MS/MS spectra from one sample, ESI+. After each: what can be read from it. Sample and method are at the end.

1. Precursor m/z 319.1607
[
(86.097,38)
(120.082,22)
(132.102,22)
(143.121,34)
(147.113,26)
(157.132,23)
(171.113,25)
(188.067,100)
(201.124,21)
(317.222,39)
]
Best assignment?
Best ion formula, uncertain: C15H24N2NaO4+. This ion alone may not settle the call. Retention 36 s.

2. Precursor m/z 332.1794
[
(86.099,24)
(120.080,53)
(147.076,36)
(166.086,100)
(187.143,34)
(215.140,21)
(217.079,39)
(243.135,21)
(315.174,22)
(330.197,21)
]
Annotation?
Small ions: 147.076 C5H11N2O3+, 120.080 C8H10N+. Possible markers: 120.080 (phenylalanine immonium). No formula scored well. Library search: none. Retention 86 s.

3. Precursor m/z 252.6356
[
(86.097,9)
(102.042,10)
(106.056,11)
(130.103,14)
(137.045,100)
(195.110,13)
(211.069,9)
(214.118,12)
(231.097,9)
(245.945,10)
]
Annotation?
No formula scored well. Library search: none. Retention 95 s.

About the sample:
Organism: Mus musculus
Acquired on: maXis
Preparation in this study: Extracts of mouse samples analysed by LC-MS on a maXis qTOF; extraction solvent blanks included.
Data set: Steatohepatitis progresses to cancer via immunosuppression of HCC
